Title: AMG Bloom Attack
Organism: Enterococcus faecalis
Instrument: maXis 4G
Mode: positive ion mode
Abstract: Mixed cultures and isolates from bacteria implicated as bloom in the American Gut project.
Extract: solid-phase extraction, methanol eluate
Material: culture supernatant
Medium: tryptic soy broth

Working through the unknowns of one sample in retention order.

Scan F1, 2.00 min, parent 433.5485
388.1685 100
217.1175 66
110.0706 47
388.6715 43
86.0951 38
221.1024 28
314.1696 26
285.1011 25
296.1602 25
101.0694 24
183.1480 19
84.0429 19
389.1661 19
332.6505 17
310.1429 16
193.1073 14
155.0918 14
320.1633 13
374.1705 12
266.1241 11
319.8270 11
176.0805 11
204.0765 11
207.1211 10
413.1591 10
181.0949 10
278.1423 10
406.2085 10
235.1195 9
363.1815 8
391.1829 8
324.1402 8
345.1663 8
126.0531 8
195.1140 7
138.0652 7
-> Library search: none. Formula: undetermined. Low-mass fragments fit 101.0694 C4H9N2O+, 86.0951 C5H12N+. Possible markers: 86.0951 (leucine or isoleucine immonium).

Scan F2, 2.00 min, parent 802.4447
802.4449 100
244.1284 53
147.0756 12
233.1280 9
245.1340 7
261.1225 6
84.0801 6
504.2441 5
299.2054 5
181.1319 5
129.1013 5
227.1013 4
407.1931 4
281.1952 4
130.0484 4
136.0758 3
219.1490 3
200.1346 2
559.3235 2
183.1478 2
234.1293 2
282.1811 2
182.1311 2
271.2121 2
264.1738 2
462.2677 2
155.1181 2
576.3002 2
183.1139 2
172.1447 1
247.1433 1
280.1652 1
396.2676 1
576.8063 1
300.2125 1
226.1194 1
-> Tentatively CC(NC(=O)C(N)CCCCN)C(=O)NC(C(=O)N1CCCC1C(=O)NC(Cc1ccc(O)cc1)C(=O)N1CCCC1C(=O)NC(CCC(N)=O)C(=O)O)C(C)C or a related isomer (C38H59N9O10, [M+H]+). Class: Carboxylic acids and derivatives.
Chance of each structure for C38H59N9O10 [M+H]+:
CC(NC(=O)C(N)CCCCN)C(=O)NC(C(=O)N1CCCC1C(=O)NC(Cc1ccc(O)cc1)C(=O)N1CCCC1C(=O)NC(CCC(N)=O)C(=O)O)C(C)C (56%)
other (44%)
Peak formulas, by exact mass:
84.0801 = C5H10N+
129.1013 = C6H13N2O+
136.0758 = C8H10NO+
147.0756 = C5H11N2O3+
219.1490 = C13H19N2O+
233.1280 = C13H17N2O2+
802.4449 = precursor

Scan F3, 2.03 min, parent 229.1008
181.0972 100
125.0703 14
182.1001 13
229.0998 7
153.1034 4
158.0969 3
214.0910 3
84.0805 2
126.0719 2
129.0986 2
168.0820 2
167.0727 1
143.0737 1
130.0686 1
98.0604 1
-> Tentatively cyclo(methionylpropyl), CSCCC1NC(=O)C2CCCN2C1=O or a related isomer (C10H16N2O2S, [M+H]+).
Chance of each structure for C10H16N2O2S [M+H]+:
cyclo(methionylpropyl), CSCCC1NC(=O)C2CCCN2C1=O (59%)
other (41%)
Peak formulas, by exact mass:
125.0703 = C6H9N2O+
181.0972 = C9H13N2O2+ loss of CH4S
229.0998 = precursor

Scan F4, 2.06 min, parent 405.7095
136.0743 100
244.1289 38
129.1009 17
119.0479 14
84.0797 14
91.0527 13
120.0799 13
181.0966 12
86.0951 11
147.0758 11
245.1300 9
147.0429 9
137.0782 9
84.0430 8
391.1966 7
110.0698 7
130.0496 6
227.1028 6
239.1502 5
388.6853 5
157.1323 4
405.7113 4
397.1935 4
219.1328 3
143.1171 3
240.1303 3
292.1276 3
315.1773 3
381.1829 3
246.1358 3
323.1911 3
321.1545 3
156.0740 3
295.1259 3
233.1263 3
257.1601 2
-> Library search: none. Formula: undetermined. Low-mass fragments fit 86.0951 C5H12N+, 84.0797 C5H10N+.

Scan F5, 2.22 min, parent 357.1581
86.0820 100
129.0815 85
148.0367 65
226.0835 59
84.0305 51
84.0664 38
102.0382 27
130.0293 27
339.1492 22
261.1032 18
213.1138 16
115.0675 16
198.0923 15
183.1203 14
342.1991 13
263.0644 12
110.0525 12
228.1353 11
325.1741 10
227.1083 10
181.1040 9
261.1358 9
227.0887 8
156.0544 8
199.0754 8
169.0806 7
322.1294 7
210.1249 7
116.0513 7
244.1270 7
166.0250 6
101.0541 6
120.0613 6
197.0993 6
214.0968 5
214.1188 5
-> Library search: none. Ranked ion formulas (unconfirmed): C16H26N2O5P+ (score 0.27, explains 81%).

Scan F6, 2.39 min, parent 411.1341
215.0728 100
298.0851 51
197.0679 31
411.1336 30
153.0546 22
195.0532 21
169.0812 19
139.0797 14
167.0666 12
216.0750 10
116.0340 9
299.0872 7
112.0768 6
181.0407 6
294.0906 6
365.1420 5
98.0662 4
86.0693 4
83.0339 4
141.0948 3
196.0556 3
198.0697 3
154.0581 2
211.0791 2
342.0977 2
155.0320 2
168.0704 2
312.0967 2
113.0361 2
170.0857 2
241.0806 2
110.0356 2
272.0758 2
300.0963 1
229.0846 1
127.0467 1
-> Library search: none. Formula: undetermined. Low-mass fragments fit 116.0340 C4H6NO3+, 112.0768 C6H10NO+.

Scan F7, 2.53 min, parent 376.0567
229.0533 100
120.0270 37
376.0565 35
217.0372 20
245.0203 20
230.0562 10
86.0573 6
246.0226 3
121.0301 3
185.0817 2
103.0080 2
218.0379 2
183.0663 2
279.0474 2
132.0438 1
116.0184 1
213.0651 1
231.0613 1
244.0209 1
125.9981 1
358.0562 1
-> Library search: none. Formula: undetermined.

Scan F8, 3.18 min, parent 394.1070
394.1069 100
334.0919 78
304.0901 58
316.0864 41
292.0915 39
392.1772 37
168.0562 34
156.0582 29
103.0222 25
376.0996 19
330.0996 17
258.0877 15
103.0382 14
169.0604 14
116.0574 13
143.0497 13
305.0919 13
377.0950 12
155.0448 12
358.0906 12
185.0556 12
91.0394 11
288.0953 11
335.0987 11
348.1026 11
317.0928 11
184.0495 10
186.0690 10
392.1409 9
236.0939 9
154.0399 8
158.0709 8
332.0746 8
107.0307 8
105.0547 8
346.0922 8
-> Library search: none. Ranked ion formulas (unconfirmed): C13H20N3O11+ (score 0.11, explains 81%). Precursor loses CH2O2 to 348.1026. Low-mass fragments fit 103.0382 C4H7O3+.

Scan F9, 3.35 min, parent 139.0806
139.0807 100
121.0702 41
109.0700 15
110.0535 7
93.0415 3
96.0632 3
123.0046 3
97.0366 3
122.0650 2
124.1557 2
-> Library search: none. Formula: undetermined. Precursor loses H2O to 121.0702, CH2O to 109.0700.

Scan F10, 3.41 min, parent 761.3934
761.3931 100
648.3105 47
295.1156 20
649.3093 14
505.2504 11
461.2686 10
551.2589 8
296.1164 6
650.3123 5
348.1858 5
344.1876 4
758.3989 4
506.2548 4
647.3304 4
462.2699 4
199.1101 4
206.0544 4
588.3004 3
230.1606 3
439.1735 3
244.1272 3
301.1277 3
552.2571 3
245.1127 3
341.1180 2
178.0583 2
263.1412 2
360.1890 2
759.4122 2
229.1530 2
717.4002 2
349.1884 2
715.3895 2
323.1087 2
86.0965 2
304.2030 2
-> Ion C37H54N8NaO8+, likely [M+Na]+ of C37H54N8O8; structure open. Another ion of the same compound would help confirm this.
Peak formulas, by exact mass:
715.3895 = C36H52N8NaO6+ loss of CH2O2
717.4002 = C36H54N8NaO6+ loss of CO2
761.3931 = precursor

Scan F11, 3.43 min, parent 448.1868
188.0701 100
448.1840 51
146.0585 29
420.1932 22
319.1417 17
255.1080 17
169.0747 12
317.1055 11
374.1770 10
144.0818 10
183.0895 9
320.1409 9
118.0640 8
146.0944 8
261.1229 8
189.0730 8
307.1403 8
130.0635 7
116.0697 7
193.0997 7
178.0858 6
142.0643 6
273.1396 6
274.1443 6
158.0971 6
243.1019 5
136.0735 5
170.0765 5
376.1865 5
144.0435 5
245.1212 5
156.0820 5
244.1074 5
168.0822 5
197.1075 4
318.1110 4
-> Best ion formula, uncertain: C25H26N3O5+. This scan alone may not settle the call.
Peak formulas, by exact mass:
116.0697 = C5H10NO2+
118.0640 = C8H8N+
130.0635 = C9H8N+
142.0643 = C10H8N+
144.0435 = C9H6NO+
144.0818 = C10H10N+
146.0585 = C9H8NO+
146.0944 = C10H12N+
156.0820 = C11H10N+
158.0971 = C11H12N+
169.0747 = C11H9N2+
178.0858 = C10H12NO2+
183.0895 = C12H11N2+
188.0701 = C11H10NO2+
193.0997 = C15H13+
197.1075 = C13H13N2+
243.1019 = C15H15O3+
244.1074 = C13H14N3O2+
261.1229 = C14H17N2O3+
273.1396 = C19H17N2+
274.1443 = C16H20NO3+
317.1055 = C23H13N2+
319.1417 = C20H19N2O2+
374.1770 = C24H24NO3+ loss of CH2N2O2
420.1932 = C24H26N3O4+ loss of CO
448.1840 = precursor

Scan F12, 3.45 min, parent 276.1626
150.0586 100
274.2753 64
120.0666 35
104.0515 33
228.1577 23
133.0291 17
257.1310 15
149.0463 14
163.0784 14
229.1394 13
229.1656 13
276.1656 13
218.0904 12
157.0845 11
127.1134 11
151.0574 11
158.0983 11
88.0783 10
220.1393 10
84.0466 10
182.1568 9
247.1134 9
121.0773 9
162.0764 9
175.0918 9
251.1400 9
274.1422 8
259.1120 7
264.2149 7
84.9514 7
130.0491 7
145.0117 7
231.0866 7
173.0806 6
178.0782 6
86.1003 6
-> [M+H]+ of C13H25NO3S, probably Met-C8:0, CCCCCCCC(=O)NC(CCSC)C(=O)O. Class: Carboxylic acids and derivatives.
Chance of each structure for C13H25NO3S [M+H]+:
Met-C8:0, CCCCCCCC(=O)NC(CCSC)C(=O)O (79%)
other (21%)
Peak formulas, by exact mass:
104.0515 = C4H10NS+
120.0666 = C4H10NO3+
130.0491 = C5H8NO3+
150.0586 = C5H12NO2S+
151.0574 = C9H11S+
157.0845 = C8H13O3+
158.0983 = C8H16NS+
163.0784 = C7H15O2S+
228.1577 = C12H22NO3+ loss of CH4S

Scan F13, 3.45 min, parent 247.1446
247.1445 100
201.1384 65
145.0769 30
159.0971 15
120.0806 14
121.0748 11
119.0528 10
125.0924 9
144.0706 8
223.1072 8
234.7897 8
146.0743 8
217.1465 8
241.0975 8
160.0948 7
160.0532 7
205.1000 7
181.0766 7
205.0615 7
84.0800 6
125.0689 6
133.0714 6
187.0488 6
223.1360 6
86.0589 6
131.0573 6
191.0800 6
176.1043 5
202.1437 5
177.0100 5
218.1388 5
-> Best ion formula, uncertain: C14H19N2O2+.
Peak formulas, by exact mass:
84.0800 = C5H10N+
86.0589 = C4H8NO+
120.0806 = C8H10N+
121.0748 = C7H9N2+
125.0689 = C6H9N2O+
145.0769 = C9H9N2+
181.0766 = C12H9N2+ loss of C2H10O2
191.0800 = C10H11N2O2+ loss of C4H8
201.1384 = C13H17N2+ loss of CH2O2
247.1445 = precursor

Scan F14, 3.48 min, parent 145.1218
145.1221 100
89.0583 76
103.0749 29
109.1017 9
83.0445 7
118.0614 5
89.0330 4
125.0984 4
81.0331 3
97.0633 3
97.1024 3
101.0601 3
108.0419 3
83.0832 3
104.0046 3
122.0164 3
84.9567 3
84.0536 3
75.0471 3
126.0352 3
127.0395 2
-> Ion C8H17O2+, likely [M+H]+ of C8H16O2; structure open. This scan alone may not settle the call.
Chance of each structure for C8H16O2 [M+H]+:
octanoate, CCCCCCCC(=O)O (21%)
6-Methylheptanoic acid, CC(C)CCCCC(=O)O (5%)
Methyl heptanoate, CCCCCCC(=O)OC (4%)
other (70%)
Peak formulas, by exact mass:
97.0633 = C6H9O+ loss of C2H8O
97.1024 = C7H13+ loss of CH4O2
101.0601 = C5H9O2+ loss of C3H8
103.0749 = C5H11O2+ loss of C3H6
109.1017 = C8H13+ loss of 2 H2O
145.1221 = precursor

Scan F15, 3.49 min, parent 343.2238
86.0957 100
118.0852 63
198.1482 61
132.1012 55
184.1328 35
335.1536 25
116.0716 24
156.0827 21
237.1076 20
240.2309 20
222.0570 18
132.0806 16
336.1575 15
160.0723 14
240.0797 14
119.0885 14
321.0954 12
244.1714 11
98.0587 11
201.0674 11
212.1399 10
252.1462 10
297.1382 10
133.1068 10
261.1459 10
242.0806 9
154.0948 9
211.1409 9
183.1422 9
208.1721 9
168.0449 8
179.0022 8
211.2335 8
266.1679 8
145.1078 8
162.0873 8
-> Ion C17H31N2O5+, likely [M+H]+ of C17H30N2O5; structure open. This scan alone may not settle the call.
Peak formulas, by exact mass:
86.0957 = C5H12N+
98.0587 = C5H8NO+
116.0716 = C5H10NO2+
118.0852 = C5H12NO2+
132.0806 = C9H10N+
132.1012 = C6H14NO2+
168.0449 = C11H6NO+
184.1328 = C10H18NO2+
198.1482 = C11H20NO2+
240.2309 = C15H30NO+
244.1714 = C16H22NO+ loss of CH9NO4

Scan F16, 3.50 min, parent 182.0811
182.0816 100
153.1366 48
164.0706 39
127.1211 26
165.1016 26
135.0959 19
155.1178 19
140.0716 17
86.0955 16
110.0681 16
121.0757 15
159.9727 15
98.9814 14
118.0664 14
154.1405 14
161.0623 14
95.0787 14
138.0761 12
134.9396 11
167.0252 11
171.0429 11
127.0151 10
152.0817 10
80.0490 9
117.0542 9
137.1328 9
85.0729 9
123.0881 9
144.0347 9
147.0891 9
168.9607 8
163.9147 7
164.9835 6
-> Ion C9H12NO3+, likely [M+H]+ of C9H11NO3; structure open.
